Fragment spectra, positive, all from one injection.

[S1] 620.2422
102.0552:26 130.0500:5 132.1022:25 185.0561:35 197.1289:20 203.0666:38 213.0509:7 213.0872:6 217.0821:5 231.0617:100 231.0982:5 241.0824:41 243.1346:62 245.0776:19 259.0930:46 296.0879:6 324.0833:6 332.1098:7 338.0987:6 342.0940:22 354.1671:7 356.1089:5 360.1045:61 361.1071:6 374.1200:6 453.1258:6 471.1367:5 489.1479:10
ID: Best ion formula, uncertain: C24H38N5O14+. RT = 1.6 min.
Possible structures for C24H37N5O14 [M+H]+ (probability): CCC(C)C(NC(=O)C(CCC(=O)O)NC(=O)C(CCC(=O)O)NC(=O)C(CC(=O)O)NC(=O)C(N)CC(=O)O)C(=O)O (in silico) 0.11; CCC(C)C(NC(=O)C(CCC(=O)O)NC(=O)C(CC(=O)O)NC(=O)C(N)CC(=O)O)C(=O)NC(CCC(=O)O)C(=O)O (in silico) 0.03; something else 0.86
Assigned peaks: 102.0552: C4H8NO2+; 130.0500: C5H8NO3+; 132.1022: C6H14NO2+; 185.0561: C7H9N2O4+; 197.1289: C10H17N2O2+; 203.0666: C7H11N2O5+; 213.0509: C8H9N2O5+; 213.0872: C9H13N2O4+; 217.0821: C8H13N2O5+; 231.0617: C8H11N2O6+; 231.0982: C9H15N2O5+; 241.0824: C10H13N2O5+; 243.1346: C11H19N2O4+; 245.0776: C9H13N2O6+; 259.0930: C10H15N2O6+; 296.0879: C12H14N3O6+; 324.0833: C13H14N3O7+; 332.1098: C12H18N3O8+; 338.0987: C14H16N3O7+; 342.0940: C13H16N3O8+; 354.1671: C16H24N3O6+; 356.1089: C14H18N3O8+; 360.1045: C13H18N3O9+; 374.1200: C14H20N3O9+; 453.1258: C17H25O14+; 471.1367: C18H23N4O11+

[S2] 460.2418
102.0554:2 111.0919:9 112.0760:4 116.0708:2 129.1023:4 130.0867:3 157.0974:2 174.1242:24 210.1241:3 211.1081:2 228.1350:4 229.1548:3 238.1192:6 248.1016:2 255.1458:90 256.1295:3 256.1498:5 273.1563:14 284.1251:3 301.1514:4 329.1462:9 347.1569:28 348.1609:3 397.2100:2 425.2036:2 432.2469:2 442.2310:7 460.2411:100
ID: Small ions: 111.0919 C6H11N2+. Tentative formulas, best first: C19H34N5O8+ 0.15. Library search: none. RT = 1.9 min

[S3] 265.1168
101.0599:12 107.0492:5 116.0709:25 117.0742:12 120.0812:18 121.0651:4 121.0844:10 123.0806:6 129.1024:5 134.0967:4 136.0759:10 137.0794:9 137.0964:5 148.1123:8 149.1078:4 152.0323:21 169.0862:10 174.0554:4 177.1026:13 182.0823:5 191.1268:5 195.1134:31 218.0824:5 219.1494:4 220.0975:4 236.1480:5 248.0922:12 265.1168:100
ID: Small ions: 148.1123 C10H14N+, 137.0964 C9H13O+, 136.0759 C8H10NO+, 134.0967 C9H12N+, 129.1024 C6H13N2O+, 123.0806 C8H11O+, 121.0651 C8H9O+, 120.0812 C8H10N+, 116.0709 C5H10NO2+, 107.0492 C7H7O+, 101.0599 C5H9O2+. Possible markers: 136.0759 (tyrosine immonium), 120.0812 (phenylalanine immonium). Formula: undetermined. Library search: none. RT = 2.1 min

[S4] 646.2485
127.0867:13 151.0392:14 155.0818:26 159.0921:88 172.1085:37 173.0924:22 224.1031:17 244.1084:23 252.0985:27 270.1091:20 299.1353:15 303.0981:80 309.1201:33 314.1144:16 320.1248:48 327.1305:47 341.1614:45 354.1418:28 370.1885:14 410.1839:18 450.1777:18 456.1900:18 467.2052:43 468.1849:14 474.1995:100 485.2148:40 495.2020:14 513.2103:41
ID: Small ions: 159.0921 C10H11N2+, 127.0867 C6H11N2O+. Possible markers: 159.0921 (tryptophan immonium). Formula: undetermined. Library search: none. RT = 2.2 min

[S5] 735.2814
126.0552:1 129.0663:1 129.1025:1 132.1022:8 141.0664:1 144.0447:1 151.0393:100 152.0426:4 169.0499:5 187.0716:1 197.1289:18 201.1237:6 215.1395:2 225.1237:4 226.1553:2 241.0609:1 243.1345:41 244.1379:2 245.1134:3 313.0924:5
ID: Small ions: 132.1022 C6H14NO2+. Tentative formulas, best first: C31H47N2O18+ 0.36. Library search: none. RT = 2.2 min

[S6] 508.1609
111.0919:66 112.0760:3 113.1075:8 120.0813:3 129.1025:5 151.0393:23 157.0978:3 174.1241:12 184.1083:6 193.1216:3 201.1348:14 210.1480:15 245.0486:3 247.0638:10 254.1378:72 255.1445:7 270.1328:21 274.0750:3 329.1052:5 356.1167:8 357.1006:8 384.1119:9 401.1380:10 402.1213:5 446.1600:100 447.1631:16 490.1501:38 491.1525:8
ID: Mass differences fit H2O to 490.1501. Small ions: 129.1025 C6H13N2O+, 113.1075 C6H13N2+, 111.0919 C6H11N2+. Formula: undetermined. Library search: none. RT = 2.3 min

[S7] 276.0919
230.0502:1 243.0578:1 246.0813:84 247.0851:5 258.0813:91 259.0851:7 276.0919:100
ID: Mass differences fit H2O to 258.0813, CH2O to 246.0813. Tentative formulas, best first: C13H20Cl2NO+ 0.11. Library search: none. RT = 2.4 min

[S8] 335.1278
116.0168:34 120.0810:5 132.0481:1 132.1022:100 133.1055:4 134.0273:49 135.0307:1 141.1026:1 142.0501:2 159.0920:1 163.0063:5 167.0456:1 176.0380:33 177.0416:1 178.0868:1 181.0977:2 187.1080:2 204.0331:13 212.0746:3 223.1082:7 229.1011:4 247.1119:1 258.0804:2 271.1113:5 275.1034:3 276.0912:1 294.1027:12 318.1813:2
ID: Best ion formula, uncertain: C13H23N2O6S+. Class: Carboxylic acids and derivatives. RT = 2.5 min.
Assigned peaks: 116.0168: C4H6NOS+; 120.0810: C8H10N+; 132.1022: C6H14NO2+; 134.0273: C4H8NO2S+; 163.0063: C5H7O4S+; 176.0380: C6H10NO3S+; 204.0331: C7H10NO4S+; 223.1082: C11H15N2O3+; 229.1011: C10H17N2O2S+; 271.1113: C12H19N2O3S+

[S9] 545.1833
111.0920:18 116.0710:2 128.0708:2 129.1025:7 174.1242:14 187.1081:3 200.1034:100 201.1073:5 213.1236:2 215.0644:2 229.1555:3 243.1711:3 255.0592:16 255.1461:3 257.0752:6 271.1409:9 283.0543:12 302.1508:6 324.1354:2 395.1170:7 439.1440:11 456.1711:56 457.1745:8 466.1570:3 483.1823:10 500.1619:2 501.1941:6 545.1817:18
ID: Small ions: 129.1025 C6H13N2O+, 111.0920 C6H11N2+. Formula: undetermined. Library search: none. RT = 2.5 min

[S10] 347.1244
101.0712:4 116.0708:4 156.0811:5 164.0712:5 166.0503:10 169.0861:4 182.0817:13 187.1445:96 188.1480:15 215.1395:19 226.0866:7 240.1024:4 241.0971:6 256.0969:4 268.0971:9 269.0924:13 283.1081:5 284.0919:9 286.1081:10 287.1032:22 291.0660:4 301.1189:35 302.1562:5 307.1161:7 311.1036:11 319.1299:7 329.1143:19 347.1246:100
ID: Ion C17H19N2O6+, likely [M+H]+ of C17H18N2O6; structure open. RT = 2.5 min.
Assigned peaks: 101.0712: C4H9N2O+; 156.0811: C11H10N+; 164.0712: C9H10NO2+; 166.0503: C8H8NO3+; 169.0861: C9H13O3+; 182.0817: C9H12NO3+; 226.0866: C14H12NO2+; 240.1024: C15H14NO2+; 241.0971: C14H13N2O2+; 256.0969: C15H14NO3+; 268.0971: C16H14NO3+; 269.0924: C15H13N2O3+; 283.1081: C16H15N2O3+; 284.0919: C16H14NO4+; 286.1081: C16H16NO4+; 287.1032: C15H15N2O4+; 301.1189: C16H17N2O4+; 307.1161: C16H19O6+; 311.1036: C17H15N2O4+; 319.1299: C16H19N2O5+; 329.1143: C17H17N2O5+; 347.1246: precursor

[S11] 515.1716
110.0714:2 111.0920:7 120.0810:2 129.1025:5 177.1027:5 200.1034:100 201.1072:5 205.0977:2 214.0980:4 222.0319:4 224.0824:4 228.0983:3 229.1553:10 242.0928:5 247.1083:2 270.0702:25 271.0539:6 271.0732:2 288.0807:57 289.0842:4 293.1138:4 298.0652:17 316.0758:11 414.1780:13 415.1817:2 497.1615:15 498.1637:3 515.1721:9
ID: Mass differences fit H2O to 497.1615. Small ions: 111.0920 C6H11N2+. Formula: undetermined. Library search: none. RT = 2.5 min

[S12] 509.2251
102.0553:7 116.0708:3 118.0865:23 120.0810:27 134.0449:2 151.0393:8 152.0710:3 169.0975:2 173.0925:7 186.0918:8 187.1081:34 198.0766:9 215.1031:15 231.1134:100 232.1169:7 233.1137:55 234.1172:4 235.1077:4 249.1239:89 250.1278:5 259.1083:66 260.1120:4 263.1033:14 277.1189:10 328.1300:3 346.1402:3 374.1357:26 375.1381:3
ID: Ion C23H33N4O9+, likely [M+H]+ of C23H32N4O9; structure open. This scan alone may not settle the call. RT = 2.6 min.
Possible structures for C23H32N4O9 [M+H]+ (probability): CC(C)C(NC(=O)C(CC(=O)O)NC(=O)C(N)CCC(=O)O)C(=O)NC(Cc1ccccc1)C(=O)O (in silico) 0.12; something else 0.88
Assigned peaks: 102.0553: C4H8NO2+; 118.0865: C5H12NO2+; 120.0810: C8H10N+; 151.0393: C8H7O3+; 173.0925: C7H13N2O3+; 186.0918: C12H12NO+; 187.1081: C8H15N2O3+; 198.0766: C9H12NO4+; 215.1031: C9H15N2O4+; 231.1134: C13H15N2O2+; 233.1137: C9H17N2O5+; 235.1077: C12H15N2O3+; 249.1239: C13H17N2O3+; 259.1083: C14H15N2O3+; 263.1033: C13H15N2O4+; 277.1189: C14H17N2O4+; 374.1357: C18H20N3O6+

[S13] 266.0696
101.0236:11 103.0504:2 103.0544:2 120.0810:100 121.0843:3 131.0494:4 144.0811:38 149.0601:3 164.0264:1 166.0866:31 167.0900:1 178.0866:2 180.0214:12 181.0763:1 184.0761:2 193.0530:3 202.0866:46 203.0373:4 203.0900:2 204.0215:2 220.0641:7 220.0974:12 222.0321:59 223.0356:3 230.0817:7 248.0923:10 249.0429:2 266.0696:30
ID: Tentative formulas, best first: C12H13ClN3O2+ 0.56. If right, neutral C12H12ClN3O2, [M+H]+. If C12H13ClN3O2+: peaks explained: 222.0321 C11H9ClNO2+, 220.0641 C11H11ClN3+, 203.0373 C11H8ClN2+, 202.0866 C12H12NO2+, 180.0214 C9H7ClNO+, 166.0866 C9H12NO2+, 144.0811 C10H10N+, 120.0810 C8H10N+. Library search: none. RT = 2.7 min

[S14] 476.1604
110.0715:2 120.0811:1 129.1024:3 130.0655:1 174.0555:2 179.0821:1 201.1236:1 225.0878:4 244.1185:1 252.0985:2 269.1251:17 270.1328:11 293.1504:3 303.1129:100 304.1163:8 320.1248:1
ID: Formula: undetermined. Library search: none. RT = 2.7 min

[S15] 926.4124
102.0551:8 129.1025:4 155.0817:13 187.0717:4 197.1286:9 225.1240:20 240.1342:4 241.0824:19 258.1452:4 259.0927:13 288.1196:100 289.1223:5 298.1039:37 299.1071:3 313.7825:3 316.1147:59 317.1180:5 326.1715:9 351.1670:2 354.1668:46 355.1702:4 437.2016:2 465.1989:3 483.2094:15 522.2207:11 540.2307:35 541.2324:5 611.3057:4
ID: Small ions: 155.0817 C7H11N2O2+, 102.0551 C4H8NO2+. Formula: undetermined. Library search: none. RT = 2.8 min

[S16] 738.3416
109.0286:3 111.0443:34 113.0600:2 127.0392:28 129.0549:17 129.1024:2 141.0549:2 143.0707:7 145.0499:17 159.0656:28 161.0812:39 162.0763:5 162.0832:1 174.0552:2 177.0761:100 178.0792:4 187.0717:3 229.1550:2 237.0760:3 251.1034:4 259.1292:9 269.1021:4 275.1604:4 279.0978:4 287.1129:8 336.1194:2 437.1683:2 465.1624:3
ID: Small ions: 143.0707 C7H11O3+, 129.0549 C6H9O3+, 127.0392 C6H7O3+, 111.0443 C6H7O2+. Formula: undetermined. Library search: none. RT = 2.8 min

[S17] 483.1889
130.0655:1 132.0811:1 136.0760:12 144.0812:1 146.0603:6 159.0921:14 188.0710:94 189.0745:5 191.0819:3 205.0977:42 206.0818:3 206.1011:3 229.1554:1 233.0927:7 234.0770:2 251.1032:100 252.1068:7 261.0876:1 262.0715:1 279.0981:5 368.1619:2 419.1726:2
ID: Tentatively NC(CC(=O)O)C(=O)NC(Cc1ccc(O)cc1)C(=O)NC(Cc1c[nH]c2ccccc12)C(=O)O or a related isomer (C24H26N4O7, [M+H]+). Class: Polypeptides. RT = 2.8 min.
Possible structures for C24H26N4O7 [M+H]+ (probability): NC(CC(=O)O)C(=O)NC(Cc1ccc(O)cc1)C(=O)NC(Cc1c[nH]c2ccccc12)C(=O)O 0.67; something else 0.33
Assigned peaks: 136.0760: C8H10NO+; 146.0603: C9H8NO+; 159.0921: C10H11N2+; 188.0710: C11H10NO2+; 205.0977: C11H13N2O2+; 233.0927: C12H13N2O3+; 251.1032: C12H15N2O4+; 279.0981: C13H15N2O5+

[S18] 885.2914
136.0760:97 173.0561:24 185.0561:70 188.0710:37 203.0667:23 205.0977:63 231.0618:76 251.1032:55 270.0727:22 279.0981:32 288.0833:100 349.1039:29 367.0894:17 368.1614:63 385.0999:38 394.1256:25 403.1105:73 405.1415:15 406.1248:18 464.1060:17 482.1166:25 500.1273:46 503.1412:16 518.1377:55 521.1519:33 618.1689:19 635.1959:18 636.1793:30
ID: Small ions: 136.0760 C8H10NO+. Possible markers: 136.0760 (tyrosine immonium). Formula: undetermined. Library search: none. RT = 2.9 min

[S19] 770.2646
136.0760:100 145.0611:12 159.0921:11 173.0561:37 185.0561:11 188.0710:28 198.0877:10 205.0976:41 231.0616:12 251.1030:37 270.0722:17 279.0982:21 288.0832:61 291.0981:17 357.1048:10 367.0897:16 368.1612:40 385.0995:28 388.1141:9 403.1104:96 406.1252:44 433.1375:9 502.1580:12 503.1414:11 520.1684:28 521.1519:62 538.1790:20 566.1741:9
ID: Small ions: 159.0921 C10H11N2+, 136.0760 C8H10NO+. Possible markers: 136.0760 (tyrosine immonium). Formula: undetermined. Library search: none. RT = 2.9 min

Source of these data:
Source: Streptomyces sp.
Instrument: Q Exactive
Medium: ISP-2 agar
Method: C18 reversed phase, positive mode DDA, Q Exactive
Material: culture extract
Extract: methanol
Time: 14 days
Study: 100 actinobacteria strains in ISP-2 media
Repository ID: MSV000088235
